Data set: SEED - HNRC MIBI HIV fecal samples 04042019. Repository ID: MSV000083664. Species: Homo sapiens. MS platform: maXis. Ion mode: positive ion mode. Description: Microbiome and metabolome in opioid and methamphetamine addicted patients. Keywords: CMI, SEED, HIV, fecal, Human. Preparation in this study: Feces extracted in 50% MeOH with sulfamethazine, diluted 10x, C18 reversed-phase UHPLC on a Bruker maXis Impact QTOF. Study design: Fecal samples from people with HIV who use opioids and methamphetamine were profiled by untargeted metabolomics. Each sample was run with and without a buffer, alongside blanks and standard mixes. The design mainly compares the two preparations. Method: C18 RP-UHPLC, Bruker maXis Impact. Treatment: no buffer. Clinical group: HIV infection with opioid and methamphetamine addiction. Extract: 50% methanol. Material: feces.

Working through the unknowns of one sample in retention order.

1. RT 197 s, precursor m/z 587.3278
[585.2872,999] [133.0865,897] [C6H13O3+] [89.0600,757] [C4H9O2+] [155.0699,361] [C8H11O3+] [177.1125,320] [C8H17O4+]
[111.0447,278] [C6H7O2+] [99.0450,229] [C5H7O2+] [173.0812,156] [C8H13O4+] [131.0711,145] [C6H11O3+] [87.0446,133] [C4H7O2+]
[587.3220,132] [287.1484,130] [243.1237,124] [C12H19O5+] [195.1227,116] [C8H19O5+] [129.0558,114] [C6H9O3+]
[199.0979,108] [C10H15O4+] [175.0986,103] [125.0602,88] [C7H9O2+]
Result: Best ion formula, uncertain: C26H51O14+. Confidence 0.65.
Structure candidates for C26H50O14 [M+H]+, most likely first: 0.08 OCCOCCOCCOCCOCCOC1COC2C(OCCOCCOCCOCCOCCO)COC12 (in silico); 0.05 O=C(CCCCC(=O)OCCOCCOCCOCCOCCO)OCCOCCOCCOCCOCCO (in silico); 0.87 something else

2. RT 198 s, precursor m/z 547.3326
[133.0865,999] [C6H13O3+ from *CCOCCOCCO] [89.0604,899] [C4H9O2+ from *CCOCCO] [177.1124,277] [C8H17O4+ from *CCOCCOCCOCCO] [87.0452,81] [C4H7O2+] [134.0906,64]
[131.0714,63] [C6H11O3+] [206.1164,53] [221.1380,50] [126.0932,46]
Result: Likely dodecaethylene glycol, OCCOCCOCCOCCOCCOCCOCCOCCOCCOCCOCCOCCO (C24H50O13, [M+H]+). Likely class: Organooxygen compounds. Confidence 0.81.
Structure candidates for C24H50O13 [M+H]+, most likely first: 0.81 dodecaethylene glycol, OCCOCCOCCOCCOCCOCCOCCOCCOCCOCCOCCOCCO; 0.19 something else

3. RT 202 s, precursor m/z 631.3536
[629.3137,999] [133.0869,847] [C6H13O3+] [89.0602,705] [C4H9O2+] [155.0715,406] [C8H11O3+] [177.1127,336] [C8H17O4+]
[87.0448,271] [C4H7O2+] [111.0445,244] [C6H7O2+] [99.0446,238] [C5H7O2+] [125.0615,120] [243.1231,110] [C12H19O5+]
[173.0806,104] [C8H13O4+] [131.0704,84] [C6H11O3+] [199.0983,81] [180.1026,80] [631.3470,79]
[221.1368,76] [287.1502,71] [C14H23O6+] [83.0487,65] [C5H7O+]
Result: Ion C28H55O15+, likely [M+H]+ of C28H54O15; structure open. Confidence 0.72.

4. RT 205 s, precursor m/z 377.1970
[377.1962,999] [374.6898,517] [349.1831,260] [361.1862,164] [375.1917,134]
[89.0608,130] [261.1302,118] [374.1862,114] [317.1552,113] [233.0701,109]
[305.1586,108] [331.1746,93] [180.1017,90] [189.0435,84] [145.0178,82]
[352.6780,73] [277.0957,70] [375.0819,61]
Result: No confident formula. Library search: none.

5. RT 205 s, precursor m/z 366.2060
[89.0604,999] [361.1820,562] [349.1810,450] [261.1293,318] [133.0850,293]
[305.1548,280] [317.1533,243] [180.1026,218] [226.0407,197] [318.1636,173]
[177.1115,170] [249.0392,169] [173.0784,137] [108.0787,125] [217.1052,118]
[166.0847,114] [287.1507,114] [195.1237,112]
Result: Precursor loses NH3 to 349.1810. Fragments with one fitting formula: 89.0604 C4H9O2+. Possible markers: 89.0604 (polyethylene glycol unit). No confident formula. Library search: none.

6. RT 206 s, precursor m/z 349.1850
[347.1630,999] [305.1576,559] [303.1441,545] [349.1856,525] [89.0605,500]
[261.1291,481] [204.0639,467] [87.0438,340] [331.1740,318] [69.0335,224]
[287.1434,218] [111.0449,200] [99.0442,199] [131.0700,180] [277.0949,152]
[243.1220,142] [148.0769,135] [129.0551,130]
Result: Precursor loses H2O to 331.1740, C2H6O to 303.1441. Fragments with one fitting formula: 129.0551 C6H9O3+, 111.0449 C6H7O2+, 99.0442 C5H7O2+, 89.0605 C4H9O2+, 87.0438 C4H7O2+. Possible markers: 89.0605 (polyethylene glycol unit). No confident formula. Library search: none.

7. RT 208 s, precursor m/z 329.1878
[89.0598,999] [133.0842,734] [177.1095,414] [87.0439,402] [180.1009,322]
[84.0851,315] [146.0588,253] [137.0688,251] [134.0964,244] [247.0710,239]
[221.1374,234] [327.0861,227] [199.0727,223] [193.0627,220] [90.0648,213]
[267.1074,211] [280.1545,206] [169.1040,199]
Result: Fragments with one fitting formula: 134.0964 C9H12N+, 89.0598 C4H9O2+, 87.0439 C4H7O2+. Possible markers: 89.0598 (polyethylene glycol unit). No confident formula. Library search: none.

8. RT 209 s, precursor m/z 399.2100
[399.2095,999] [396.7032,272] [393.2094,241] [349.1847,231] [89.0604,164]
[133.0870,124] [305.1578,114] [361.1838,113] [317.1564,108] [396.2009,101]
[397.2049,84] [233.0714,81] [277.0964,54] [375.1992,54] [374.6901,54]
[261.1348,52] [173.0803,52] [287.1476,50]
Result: Fragments with one fitting formula: 133.0870 C6H13O3+, 89.0604 C4H9O2+. Possible markers: 133.0870 (polyethylene glycol unit), 89.0604 (polyethylene glycol unit). No confident formula. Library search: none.

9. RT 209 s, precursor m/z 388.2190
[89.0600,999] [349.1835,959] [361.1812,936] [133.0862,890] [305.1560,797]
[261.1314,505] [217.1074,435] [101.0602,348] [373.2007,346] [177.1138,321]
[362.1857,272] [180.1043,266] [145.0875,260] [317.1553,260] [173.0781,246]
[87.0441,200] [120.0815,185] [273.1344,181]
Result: Fragments with one fitting formula: 133.0862 C6H13O3+, 120.0815 C8H10N+, 101.0602 C5H9O2+, 89.0600 C4H9O2+, 87.0441 C4H7O2+. Possible markers: 133.0862 (polyethylene glycol unit), 120.0815 (phenylalanine immonium), 89.0600 (polyethylene glycol unit). No confident formula. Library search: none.

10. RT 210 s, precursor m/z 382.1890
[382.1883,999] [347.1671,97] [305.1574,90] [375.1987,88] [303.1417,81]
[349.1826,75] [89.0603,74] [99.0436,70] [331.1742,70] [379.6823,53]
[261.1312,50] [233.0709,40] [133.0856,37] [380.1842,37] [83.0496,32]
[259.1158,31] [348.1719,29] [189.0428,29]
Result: Fragments with one fitting formula: 89.0603 C4H9O2+, 83.0496 C5H7O+. Possible markers: 89.0603 (polyethylene glycol unit). No confident formula. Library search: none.

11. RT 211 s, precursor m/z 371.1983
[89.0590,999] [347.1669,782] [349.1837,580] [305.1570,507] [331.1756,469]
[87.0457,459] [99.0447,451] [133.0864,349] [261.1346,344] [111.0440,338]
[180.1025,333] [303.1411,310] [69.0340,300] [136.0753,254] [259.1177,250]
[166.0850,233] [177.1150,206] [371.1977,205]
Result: Fragments with one fitting formula: 133.0864 C6H13O3+, 99.0447 C5H7O2+, 69.0340 C4H5O+. Possible markers: 133.0864 (polyethylene glycol unit). No confident formula. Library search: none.

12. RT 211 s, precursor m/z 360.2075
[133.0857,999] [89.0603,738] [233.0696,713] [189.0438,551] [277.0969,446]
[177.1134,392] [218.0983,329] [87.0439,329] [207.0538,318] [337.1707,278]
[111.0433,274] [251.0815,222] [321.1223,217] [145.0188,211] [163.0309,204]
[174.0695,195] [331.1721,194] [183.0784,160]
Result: Fragments with one fitting formula: 89.0603 C4H9O2+, 87.0439 C4H7O2+. Possible markers: 89.0603 (polyethylene glycol unit). No confident formula. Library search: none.

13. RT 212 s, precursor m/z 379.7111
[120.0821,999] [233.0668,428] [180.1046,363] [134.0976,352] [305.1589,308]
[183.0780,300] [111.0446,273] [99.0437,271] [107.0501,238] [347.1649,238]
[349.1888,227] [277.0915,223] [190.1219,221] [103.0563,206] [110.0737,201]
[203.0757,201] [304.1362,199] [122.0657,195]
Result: Fragments with one fitting formula: 134.0976 C9H12N+, 111.0446 C6H7O2+, 107.0501 C7H7O+. No confident formula. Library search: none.

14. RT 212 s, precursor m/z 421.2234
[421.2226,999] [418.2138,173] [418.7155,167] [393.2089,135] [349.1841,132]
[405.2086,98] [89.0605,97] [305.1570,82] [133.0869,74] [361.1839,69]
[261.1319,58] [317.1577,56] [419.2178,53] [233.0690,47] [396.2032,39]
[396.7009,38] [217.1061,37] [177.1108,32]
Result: Fragments with one fitting formula: 133.0869 C6H13O3+, 89.0605 C4H9O2+. Possible markers: 133.0869 (polyethylene glycol unit), 89.0605 (polyethylene glycol unit). No confident formula. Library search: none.

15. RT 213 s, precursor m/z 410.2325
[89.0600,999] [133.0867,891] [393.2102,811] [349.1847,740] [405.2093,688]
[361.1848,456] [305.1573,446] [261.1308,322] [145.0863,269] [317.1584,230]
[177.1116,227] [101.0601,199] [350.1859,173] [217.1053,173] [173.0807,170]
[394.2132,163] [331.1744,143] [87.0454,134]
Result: Fragments with one fitting formula: 145.0863 C7H13O3+, 133.0867 C6H13O3+, 101.0601 C5H9O2+, 89.0600 C4H9O2+. Possible markers: 133.0867 (polyethylene glycol unit), 89.0600 (polyethylene glycol unit). No confident formula. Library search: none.
